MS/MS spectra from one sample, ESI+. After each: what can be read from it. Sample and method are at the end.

spec = Spectrum(spectrum="S1", precMz=247.1652, z="1+", collisionEnergy=40, data=[(83.0605, 54, "C4H7N2+"), (107.0606, 42, "C6H7N2+"), (124.0871, 1000, "C6H10N3+"), (148.0867, 63, "C8H10N3+ (C4H9N3 lost)")])
Interpretation: Tentative composition C12H19N6+. Estimated probability 0.74. Retention time: 898 s.

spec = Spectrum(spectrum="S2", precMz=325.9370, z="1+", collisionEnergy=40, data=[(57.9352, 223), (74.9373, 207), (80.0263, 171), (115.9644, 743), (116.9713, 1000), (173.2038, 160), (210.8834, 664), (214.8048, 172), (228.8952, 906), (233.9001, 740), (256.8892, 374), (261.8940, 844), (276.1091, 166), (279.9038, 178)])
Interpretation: Reads as inorganic or metal-containing ion. Estimated probability 0.80. Retention time: 892 s.

spec = Spectrum(spectrum="S3", precMz=247.1659, z="1+", collisionEnergy=40, data=[(83.0602, 54, "C4H7N2+"), (124.0868, 1000, "C6H10N3+"), (148.0869, 63, "C8H10N3+ (C4H9N3 lost)")])
Interpretation: Tentative composition C12H19N6+. Estimated probability 0.74. Retention time: 887 s.

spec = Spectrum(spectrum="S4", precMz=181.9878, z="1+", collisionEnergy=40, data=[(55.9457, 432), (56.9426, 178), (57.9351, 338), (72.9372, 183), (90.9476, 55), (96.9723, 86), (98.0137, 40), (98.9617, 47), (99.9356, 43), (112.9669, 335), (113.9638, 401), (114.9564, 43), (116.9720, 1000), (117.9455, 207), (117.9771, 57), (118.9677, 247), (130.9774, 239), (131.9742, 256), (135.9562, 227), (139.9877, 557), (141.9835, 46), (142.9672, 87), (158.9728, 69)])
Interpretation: Reads as inorganic or metal-containing ion. Estimated probability 0.80. Retention time: 895 s.

spec = Spectrum(spectrum="S5", precMz=128.1180, z="1+", collisionEnergy=40, data=[(58.0655, 474, "C3H8N+ (C3H6N2 lost)"), (59.0606, 194, "C2H7N2+ (C4H7N lost)"), (70.0653, 767, "C4H8N+ (C2H6N2 lost)"), (85.0069, 565), (85.0396, 182), (85.0758, 168, "C4H9N2+ (C2H5N lost)"), (86.0602, 638), (87.0557, 164), (94.0121, 120), (111.0917, 1000, "C6H11N2+ (NH3 lost)"), (119.8770, 99)])
Interpretation: Likely formula C6H13N3 ([M+H]+, ion C6H14N3+). Estimated probability 0.86. Retention time: 891 s.
Chance of each structure for C6H13N3 [M+H]+: 2-(2-methyl-4,5-dihydroimidazol-1-yl)ethanamine, CC1=NCCN1CCN, p=0.22; (2-methyl-1,4,5,6-tetrahydropyrimidin-6-yl)methanamine, CC1=NCCC(CN)N1, p=0.06; 2,6-dimethyl-1,4,5,6-tetrahydropyrimidin-4-amine, CC1=NC(N)CC(C)N1, p=0.04; not listed, p=0.68

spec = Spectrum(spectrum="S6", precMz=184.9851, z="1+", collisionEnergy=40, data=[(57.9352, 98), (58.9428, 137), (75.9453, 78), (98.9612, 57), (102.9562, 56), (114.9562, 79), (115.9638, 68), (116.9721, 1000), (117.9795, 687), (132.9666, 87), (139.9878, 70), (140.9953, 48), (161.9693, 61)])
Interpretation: Reads as inorganic or metal-containing ion. Estimated probability 0.80. Retention time: 901 s.

spec = Spectrum(spectrum="S7", precMz=166.0972, z="1+", collisionEnergy=40, data=[(83.0606, 107, "C4H7N2+ (C4H5NO lost)"), (84.9597, 168), (107.0602, 66, "C6H7N2+ (C2H5NO lost)"), (124.0868, 1000, "C6H10N3+ (C2H2O lost)"), (148.0868, 59, "C8H10N3+ (H2O lost)"), (166.0975, 107, "C8H12N3O+ (precursor)")])
Interpretation: Likely formula C8H11N3O ([M+H]+, ion C8H12N3O+). Estimated probability 0.84. Retention time: 898 s.

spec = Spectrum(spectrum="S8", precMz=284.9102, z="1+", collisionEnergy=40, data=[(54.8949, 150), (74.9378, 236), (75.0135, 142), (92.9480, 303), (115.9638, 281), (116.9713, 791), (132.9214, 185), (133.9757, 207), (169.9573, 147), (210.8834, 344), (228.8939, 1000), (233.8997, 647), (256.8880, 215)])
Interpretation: Reads as inorganic or metal-containing ion. Estimated probability 0.80. Retention time: 887 s.

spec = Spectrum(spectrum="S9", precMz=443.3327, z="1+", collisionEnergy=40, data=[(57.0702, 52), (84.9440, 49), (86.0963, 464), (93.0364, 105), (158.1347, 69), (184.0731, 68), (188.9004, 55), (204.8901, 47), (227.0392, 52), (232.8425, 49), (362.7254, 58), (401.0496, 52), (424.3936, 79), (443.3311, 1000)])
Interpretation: No annotation. Retention time: 900 s.

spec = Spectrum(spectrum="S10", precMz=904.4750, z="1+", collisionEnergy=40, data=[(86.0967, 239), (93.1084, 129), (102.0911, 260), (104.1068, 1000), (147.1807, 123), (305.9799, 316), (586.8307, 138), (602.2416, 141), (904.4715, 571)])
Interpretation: No confident match or formula. Retention time: 892 s.

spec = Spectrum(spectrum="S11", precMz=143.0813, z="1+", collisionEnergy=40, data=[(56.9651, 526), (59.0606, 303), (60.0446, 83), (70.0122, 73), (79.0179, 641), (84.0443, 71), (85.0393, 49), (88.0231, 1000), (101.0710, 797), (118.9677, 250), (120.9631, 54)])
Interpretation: Likely formula C6H10N2O2 ([M+H]+, ion C6H11N2O2+). Some main peaks are unassigned, so the spectrum may be mixed. Retention time: 897 s.

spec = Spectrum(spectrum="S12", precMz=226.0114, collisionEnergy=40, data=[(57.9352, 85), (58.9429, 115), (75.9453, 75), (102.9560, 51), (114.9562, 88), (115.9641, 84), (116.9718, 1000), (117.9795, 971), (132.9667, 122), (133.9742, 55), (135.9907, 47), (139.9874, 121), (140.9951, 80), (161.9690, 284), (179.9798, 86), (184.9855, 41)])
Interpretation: Reads as inorganic or metal-containing ion. Estimated probability 0.80. Retention time: 901 s.

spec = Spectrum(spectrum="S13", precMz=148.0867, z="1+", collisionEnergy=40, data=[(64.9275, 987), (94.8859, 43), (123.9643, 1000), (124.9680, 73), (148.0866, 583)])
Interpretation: Tentative composition C8H10N3+. A better scan would help confirm this. Some main peaks are unassigned, so the spectrum may be mixed. Retention time: 899 s.

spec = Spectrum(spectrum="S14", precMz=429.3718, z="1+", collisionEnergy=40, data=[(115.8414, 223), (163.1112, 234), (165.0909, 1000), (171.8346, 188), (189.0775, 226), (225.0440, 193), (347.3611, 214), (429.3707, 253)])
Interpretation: Tentative formulas, best first: C29H49O2+ (score 0.65, explains 39%). Under C29H49O2+: main product ions: 165.0909 C10H13O2+, 163.1112 C11H15O+. Retention time: 895 s.

spec = Spectrum(spectrum="S15", precMz=546.3514, z="1+", collisionEnergy=40, data=[(57.0702, 58, "C4H9+"), (86.0965, 370, "C5H12N+"), (104.1068, 1000, "C5H14NO+"), (125.1291, 41), (146.9812, 88, "C2H5NaO4P+"), (252.0560, 47), (309.2423, 46, "C19H33O3+"), (487.2819, 402), (488.5229, 47), (546.3543, 271, "C26H54NNaO7P+ (precursor)")])
Interpretation: Likely formula C26H54NO7P ([M+Na]+, ion C26H54NNaO7P+). Likely class: Glycerophospholipids. Estimated probability 0.96. Retention time: 890 s.

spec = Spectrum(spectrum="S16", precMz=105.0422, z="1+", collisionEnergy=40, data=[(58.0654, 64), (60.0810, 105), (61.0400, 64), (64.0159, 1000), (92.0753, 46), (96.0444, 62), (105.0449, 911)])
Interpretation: No annotation. Retention time: 892 s.

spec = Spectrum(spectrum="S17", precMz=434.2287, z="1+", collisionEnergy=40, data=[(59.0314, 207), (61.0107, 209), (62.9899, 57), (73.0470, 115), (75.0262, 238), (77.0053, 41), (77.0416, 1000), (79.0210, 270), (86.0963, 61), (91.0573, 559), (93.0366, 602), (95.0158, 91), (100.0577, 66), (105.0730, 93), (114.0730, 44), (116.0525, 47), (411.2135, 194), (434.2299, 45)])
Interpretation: Tentative formulas, best first: C23H36N3OS2+ (score 0.13, explains 72%). Retention time: 894 s.

spec = Spectrum(spectrum="S18", precMz=299.2572, z="1+", collisionEnergy=40, data=[(57.0700, 1000, "C4H9+"), (81.0699, 359, "C6H9+"), (135.9698, 280), (230.8888, 358), (235.8954, 275), (264.2433, 223)])
Interpretation: Tentative composition C18H35O3+. Estimated probability 0.80. Retention time: 892 s.

spec = Spectrum(spectrum="S19", precMz=482.4041, z="1+", collisionEnergy=40, data=[(57.0702, 623, "C4H9+"), (71.0856, 194, "C5H11+"), (85.1010, 111, "C6H13+"), (89.0596, 1000), (118.0693, 101), (133.0861, 190), (240.8057, 109), (283.1750, 365, "C12H27O7+"), (374.3050, 95)])
Interpretation: Likely formula C25H52O7 ([M+NH4]+, ion C25H56NO7+). Likely class: Organooxygen compounds. A better scan would help confirm this. Estimated probability 0.92. Retention time: 896 s.
Chance of each structure for C25H52O7 [M+NH4]+: CCCCCCCCCCCCCOCCOCCOCCOCCOCCOCCO, p=0.43; not listed, p=0.57

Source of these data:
Source: Canis lupus familiaris
MS platform: Thermo Q Exactive Orbitrap
Material: serum
Sample: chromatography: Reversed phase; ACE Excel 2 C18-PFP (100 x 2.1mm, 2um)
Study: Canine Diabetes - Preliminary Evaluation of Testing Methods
